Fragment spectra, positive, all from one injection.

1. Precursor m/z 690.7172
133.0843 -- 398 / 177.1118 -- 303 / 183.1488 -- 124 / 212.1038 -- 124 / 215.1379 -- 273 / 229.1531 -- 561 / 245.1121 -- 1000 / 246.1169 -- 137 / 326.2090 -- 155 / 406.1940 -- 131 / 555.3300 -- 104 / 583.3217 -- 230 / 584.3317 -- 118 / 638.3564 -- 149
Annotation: No confident formula. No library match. Elutes at 6.5 min.

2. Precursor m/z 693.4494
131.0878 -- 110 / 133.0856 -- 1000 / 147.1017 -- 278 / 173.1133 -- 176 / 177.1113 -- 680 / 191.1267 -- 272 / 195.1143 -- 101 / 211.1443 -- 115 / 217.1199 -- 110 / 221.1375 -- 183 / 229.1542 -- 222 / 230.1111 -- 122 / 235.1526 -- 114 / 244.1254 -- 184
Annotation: Fragments with one fitting formula: 133.0856 C6H13O3+. Commonly read as 133.0856 (polyethylene glycol unit), though other structures fit. No confident formula. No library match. Elutes at 6.9 min.

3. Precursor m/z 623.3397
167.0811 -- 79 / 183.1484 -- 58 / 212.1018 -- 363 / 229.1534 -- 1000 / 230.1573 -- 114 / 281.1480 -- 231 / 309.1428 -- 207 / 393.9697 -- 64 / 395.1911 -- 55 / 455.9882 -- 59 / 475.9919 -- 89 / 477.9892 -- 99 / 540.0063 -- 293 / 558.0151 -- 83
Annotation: Best ion formula, uncertain: C29H47N6O9+. Elutes at 5.9 min.
Fragment ions: 395.1911 = C18H27N4O6+ | 281.1480 = C14H21N2O4+ | 229.1534 = C11H21N2O3+ | 212.1018 = C9H14N3O3+ | 183.1484 = C10H19N2O+ | 167.0811 = C8H11N2O2+

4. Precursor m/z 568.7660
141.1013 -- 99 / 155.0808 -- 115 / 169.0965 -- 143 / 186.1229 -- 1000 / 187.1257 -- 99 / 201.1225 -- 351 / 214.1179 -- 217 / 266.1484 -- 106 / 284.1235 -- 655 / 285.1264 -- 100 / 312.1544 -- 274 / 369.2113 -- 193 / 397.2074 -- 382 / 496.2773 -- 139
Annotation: Fragments with one fitting formula: 169.0965 C8H13N2O2+, 155.0808 C7H11N2O2+. No confident formula. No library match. Elutes at 6.6 min.

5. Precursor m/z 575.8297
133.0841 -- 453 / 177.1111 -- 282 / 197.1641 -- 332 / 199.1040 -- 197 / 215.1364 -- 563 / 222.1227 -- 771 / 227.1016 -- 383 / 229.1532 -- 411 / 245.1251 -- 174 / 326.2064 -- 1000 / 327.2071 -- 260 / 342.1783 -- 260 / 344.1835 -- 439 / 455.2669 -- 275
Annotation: No confident formula. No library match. Elutes at 6.2 min.

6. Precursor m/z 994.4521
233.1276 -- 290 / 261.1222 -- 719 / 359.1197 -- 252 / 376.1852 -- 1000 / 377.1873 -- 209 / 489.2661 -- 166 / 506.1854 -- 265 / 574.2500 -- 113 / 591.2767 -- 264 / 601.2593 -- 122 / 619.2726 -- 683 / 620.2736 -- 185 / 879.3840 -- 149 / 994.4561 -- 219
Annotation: Best ion formula, uncertain: C47H64N9O15+. Elutes at 6.2 min.
Fragment ions: 994.4561 = C47H64N9O15+ precursor | 359.1197 = C14H15N8O4+ | 261.1222 = C14H17N2O3+ | 233.1276 = C13H17N2O2+

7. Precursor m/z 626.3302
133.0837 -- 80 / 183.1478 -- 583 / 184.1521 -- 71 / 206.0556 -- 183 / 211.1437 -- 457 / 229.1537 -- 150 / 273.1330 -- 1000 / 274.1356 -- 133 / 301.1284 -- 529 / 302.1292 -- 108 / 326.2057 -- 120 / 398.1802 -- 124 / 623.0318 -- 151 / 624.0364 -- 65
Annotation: Likely formula C31H43N7O7 ([M+H]+, ion C31H44N7O7+). Elutes at 6.5 min.
Fragment ions: 398.1802 = C20H24N5O4+ | 301.1284 = C15H17N4O3+ | 229.1537 = C11H21N2O3+ | 211.1437 = C11H19N2O2+ | 206.0556 = C9H8N3O3+ | 183.1478 = C10H19N2O+

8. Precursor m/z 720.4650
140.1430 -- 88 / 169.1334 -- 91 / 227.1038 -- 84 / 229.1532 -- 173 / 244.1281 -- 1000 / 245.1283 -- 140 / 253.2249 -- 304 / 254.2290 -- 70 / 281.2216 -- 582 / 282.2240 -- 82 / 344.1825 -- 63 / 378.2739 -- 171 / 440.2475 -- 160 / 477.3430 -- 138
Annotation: Fragments with one fitting formula: 169.1334 C9H17N2O+, 140.1430 C9H18N+. No confident formula. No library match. Elutes at 6.3 min.

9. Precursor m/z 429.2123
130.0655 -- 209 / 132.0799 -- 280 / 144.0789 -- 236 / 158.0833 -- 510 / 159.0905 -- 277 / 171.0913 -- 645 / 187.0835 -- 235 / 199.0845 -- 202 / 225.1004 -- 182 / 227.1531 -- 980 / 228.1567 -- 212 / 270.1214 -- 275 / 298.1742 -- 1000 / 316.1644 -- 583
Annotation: Likely calcium adduct ion: CaC18H35N3O6+. Elutes at 6.1 min.

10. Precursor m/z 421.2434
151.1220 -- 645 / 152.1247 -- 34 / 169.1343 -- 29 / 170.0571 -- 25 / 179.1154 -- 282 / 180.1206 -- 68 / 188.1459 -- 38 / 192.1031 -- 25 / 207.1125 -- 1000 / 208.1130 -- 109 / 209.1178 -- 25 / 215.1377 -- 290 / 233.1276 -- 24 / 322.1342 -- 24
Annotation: Likely formula C21H32N4O5 ([M+H]+, ion C21H33N4O5+). Class: Carboxylic acids and derivatives. Elutes at 6.4 min.
Fragment ions: 215.1377 = C10H19N2O3+ | 207.1125 = C11H15N2O2+ | 151.1220 = C9H15N2+

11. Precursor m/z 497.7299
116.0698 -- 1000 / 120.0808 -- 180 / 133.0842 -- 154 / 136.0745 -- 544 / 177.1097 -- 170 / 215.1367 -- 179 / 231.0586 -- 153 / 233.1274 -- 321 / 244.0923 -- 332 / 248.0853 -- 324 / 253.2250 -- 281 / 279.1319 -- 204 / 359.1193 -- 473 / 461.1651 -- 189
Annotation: Fragments with one fitting formula: 120.0808 C8H10N+, 116.0698 C5H10NO2+. Commonly read as 120.0808 (phenylalanine immonium), though other structures fit. No confident formula. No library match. Elutes at 6.7 min.

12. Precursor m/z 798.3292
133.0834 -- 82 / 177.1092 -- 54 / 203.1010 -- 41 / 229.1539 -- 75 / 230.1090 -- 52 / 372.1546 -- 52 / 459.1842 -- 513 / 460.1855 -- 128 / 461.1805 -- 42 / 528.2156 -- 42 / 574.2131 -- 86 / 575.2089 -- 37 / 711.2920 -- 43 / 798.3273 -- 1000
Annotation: Best ion formula, uncertain: C35H49N7NaO13+. This ion alone may not settle the call. Elutes at 7.0 min.
Fragment ions: 798.3273 = C35H49N7NaO13+ precursor | 229.1539 = C11H21N2O3+

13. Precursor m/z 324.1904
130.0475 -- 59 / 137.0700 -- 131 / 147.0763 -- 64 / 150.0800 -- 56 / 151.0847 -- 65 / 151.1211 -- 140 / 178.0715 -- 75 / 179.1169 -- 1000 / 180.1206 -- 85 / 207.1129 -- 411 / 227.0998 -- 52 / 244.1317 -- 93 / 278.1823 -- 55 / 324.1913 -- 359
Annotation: Likely formula C16H25N3O4 ([M+H]+, ion C16H26N3O4+). A better scan would help confirm this. Elutes at 6.9 min.
Fragment ions: 324.1913 = C16H26N3O4+ precursor | 244.1317 = C15H18NO2+ | 179.1169 = C10H15N2O+ | 147.0763 = C5H11N2O3+ | 137.0700 = C7H9N2O+

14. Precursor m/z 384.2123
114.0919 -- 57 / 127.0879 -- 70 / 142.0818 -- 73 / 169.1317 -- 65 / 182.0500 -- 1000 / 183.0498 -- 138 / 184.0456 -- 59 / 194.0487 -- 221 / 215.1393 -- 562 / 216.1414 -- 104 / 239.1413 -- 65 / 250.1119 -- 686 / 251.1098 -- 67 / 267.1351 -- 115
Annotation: Best ion formula, uncertain: C18H30N3O6+. A better scan would help confirm this. Elutes at 6.4 min.

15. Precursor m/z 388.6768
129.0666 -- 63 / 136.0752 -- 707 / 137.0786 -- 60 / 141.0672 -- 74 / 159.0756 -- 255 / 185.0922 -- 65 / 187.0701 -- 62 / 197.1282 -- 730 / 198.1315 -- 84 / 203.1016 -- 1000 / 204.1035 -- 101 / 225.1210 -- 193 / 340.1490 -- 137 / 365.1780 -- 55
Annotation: Fragments with one fitting formula: 159.0756 C6H11N2O3+, 136.0752 C8H10NO+. Commonly read as 136.0752 (tyrosine immonium), though other structures fit. No confident formula. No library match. Elutes at 7.1 min.

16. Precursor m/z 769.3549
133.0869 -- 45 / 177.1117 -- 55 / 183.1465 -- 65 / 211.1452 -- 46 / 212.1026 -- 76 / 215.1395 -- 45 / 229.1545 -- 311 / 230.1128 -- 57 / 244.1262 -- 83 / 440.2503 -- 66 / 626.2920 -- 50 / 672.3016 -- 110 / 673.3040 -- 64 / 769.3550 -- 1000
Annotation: No confident formula. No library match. Elutes at 6.0 min.

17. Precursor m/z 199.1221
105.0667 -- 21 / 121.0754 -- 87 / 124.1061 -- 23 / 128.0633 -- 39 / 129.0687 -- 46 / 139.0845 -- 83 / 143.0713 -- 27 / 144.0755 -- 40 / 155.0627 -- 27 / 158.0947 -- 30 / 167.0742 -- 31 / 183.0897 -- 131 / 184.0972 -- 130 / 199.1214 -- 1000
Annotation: Composition C13H15N2+; not identified further. A better scan would help confirm this. Elutes at 7.1 min.

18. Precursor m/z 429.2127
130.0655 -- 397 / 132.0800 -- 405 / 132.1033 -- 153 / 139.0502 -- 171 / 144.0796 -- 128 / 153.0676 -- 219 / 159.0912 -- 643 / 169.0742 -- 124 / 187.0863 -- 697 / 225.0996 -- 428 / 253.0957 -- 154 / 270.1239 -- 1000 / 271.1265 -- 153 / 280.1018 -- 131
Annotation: Likely formula C22H28N4O5 ([M+H]+, ion C22H29N4O5+). Elutes at 6.1 min.
Candidates for C22H28N4O5 [M+H]+, with the chance of each: CC(C)CC(NC(=O)C(Cc1c[nH]c2ccccc12)NC(=O)C1CCC(=O)N1)C(=O)O (in silico) 8% | CCC(C)C(NC(=O)C(Cc1c[nH]c2ccccc12)NC(=O)C1CCC(=O)N1)C(=O)O (in silico) 4% | not listed 88%
Fragment ions: 270.1239 = C17H18O3+• | 253.0957 = C15H13N2O2+ | 187.0863 = C11H11N2O+ | 169.0742 = C11H9N2+ | 159.0912 = C10H11N2+ | 144.0796 = C10H10N+ | 139.0502 = C6H7N2O2+ | 132.0800 = C9H10N+

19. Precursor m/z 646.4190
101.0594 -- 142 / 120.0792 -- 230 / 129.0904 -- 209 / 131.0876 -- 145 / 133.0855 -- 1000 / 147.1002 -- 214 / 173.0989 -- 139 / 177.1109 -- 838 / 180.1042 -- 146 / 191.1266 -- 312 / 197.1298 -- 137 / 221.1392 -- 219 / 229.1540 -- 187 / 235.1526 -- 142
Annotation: Fragments with one fitting formula: 133.0855 C6H13O3+, 129.0904 C7H13O2+, 101.0594 C5H9O2+. Commonly read as 133.0855 (polyethylene glycol unit), though other structures fit. No confident formula. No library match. Elutes at 6.8 min.

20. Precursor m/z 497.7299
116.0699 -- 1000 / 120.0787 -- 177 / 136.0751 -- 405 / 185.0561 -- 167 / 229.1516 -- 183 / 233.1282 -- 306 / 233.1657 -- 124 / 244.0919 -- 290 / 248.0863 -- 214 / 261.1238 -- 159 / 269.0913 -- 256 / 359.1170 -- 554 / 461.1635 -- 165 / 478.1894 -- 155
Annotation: Fragments with one fitting formula: 136.0751 C8H10NO+, 116.0699 C5H10NO2+. Commonly read as 136.0751 (tyrosine immonium), though other structures fit. No confident formula. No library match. Elutes at 6.2 min.

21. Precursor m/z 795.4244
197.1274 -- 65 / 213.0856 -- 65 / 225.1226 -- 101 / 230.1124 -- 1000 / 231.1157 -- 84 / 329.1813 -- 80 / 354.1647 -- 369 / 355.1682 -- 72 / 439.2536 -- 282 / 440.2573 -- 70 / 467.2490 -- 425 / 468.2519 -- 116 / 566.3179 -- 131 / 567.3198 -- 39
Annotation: Likely formula C36H58N8O12 ([M+H]+, ion C36H59N8O12+). Elutes at 5.8 min.
Candidates for C36H58N8O12 [M+H]+, with the chance of each: CCC(C)C(NC(=O)C(CCC(=O)O)NC(=O)C(CC(C)C)NC(=O)C1CCC(=O)N1)C(=O)NC(C(=O)N1CCCC1C(=O)NC(CC(N)=O)C(=O)O)C(C)C (in silico) 8% | CCC(C)C(NC(=O)C1CCC(=O)N1)C(=O)NC(CCC(=O)O)C(=O)NC(C(=O)NC(C(=O)N1CCCC1C(=O)NC(CC(N)=O)C(=O)O)C(C)C)C(C)CC (in silico) 3% | not listed 89%
Fragment ions: 230.1124 = C9H16N3O4+ | 225.1226 = C11H17N2O3+ | 213.0856 = C9H13N2O4+ | 197.1274 = C10H17N2O2+

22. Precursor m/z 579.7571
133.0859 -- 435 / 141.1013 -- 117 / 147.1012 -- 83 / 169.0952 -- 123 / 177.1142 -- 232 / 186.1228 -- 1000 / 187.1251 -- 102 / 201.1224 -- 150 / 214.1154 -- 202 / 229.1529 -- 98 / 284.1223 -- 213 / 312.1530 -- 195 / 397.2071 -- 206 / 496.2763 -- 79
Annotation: Fragments with one fitting formula: 147.1012 C7H15O3+, 133.0859 C6H13O3+. Commonly read as 133.0859 (polyethylene glycol unit), though other structures fit. No confident formula. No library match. Elutes at 6.8 min.

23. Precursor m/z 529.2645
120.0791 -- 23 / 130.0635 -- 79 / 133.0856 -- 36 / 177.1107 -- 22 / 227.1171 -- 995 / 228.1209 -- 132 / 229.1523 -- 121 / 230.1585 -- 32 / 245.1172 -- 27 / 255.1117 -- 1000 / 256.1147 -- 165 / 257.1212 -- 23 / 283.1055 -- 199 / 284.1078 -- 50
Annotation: Best ion formula, uncertain: C27H37N4O7+. This ion alone may not settle the call. Elutes at 6.5 min.
Fragment ions: 283.1055 = C16H15N2O3+ | 255.1117 = C15H15N2O2+ | 229.1523 = C11H21N2O3+ | 227.1171 = C14H15N2O+ | 130.0635 = C9H8N+

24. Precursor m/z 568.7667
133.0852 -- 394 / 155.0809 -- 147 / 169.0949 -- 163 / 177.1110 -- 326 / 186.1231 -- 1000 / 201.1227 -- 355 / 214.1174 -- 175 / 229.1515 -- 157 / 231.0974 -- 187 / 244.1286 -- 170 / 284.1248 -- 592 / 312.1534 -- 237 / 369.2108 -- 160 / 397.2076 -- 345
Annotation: Fragments with one fitting formula: 155.0809 C7H11N2O2+, 133.0852 C6H13O3+. Commonly read as 133.0852 (polyethylene glycol unit), though other structures fit. No confident formula. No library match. Elutes at 6.5 min.

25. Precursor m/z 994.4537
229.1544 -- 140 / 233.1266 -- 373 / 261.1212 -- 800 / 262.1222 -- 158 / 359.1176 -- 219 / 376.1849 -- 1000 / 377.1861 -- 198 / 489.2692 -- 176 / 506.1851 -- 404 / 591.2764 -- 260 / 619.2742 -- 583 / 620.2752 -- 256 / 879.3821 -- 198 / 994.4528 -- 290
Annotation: Best ion formula, uncertain: C47H64N9O15+. Elutes at 6.8 min.
Fragment ions: 994.4528 = C47H64N9O15+ precursor | 261.1212 = C14H17N2O3+ | 233.1266 = C13H17N2O2+ | 229.1544 = C11H21N2O3+

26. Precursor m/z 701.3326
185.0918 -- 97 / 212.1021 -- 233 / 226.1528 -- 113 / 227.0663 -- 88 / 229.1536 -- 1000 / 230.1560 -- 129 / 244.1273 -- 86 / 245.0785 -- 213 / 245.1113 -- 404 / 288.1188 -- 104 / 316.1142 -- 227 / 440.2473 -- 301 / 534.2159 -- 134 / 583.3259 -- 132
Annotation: Formula candidates: C37H48F3N4O4S+ (score 0.31, explains 100%). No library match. Elutes at 6.3 min.

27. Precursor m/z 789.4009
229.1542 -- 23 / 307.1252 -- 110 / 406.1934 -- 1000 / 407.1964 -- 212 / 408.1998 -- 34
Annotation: Best ion formula, uncertain: C36H58N6NaO12+. Elutes at 6.4 min.

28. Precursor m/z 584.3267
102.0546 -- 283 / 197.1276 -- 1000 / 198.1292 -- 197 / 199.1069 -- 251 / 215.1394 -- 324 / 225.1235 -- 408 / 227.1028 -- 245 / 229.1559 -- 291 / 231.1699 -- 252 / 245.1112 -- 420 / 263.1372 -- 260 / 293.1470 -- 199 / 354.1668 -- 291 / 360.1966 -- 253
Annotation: Fragments with one fitting formula: 102.0546 C4H8NO2+. No confident formula. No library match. Elutes at 6.0 min.

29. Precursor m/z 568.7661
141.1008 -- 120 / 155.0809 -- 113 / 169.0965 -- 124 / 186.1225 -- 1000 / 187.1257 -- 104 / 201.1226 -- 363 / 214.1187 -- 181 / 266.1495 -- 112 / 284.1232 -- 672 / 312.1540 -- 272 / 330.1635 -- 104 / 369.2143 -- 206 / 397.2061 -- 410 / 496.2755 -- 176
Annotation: Fragments with one fitting formula: 169.0965 C8H13N2O2+, 155.0809 C7H11N2O2+. No confident formula. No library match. Elutes at 6.6 min.

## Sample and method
Species: Cutibacterium acnes
Acquired on: maXis
Preparation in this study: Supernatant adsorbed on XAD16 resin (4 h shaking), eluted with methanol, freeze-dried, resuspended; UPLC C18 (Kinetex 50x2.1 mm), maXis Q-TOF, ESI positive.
Material: culture supernatant XAD16 extract
Setting: anaerobic culture
Strain: KPA171202
Method: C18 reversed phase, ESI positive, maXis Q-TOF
Treatment: monoculture
Medium: BHI liquid medium
Study: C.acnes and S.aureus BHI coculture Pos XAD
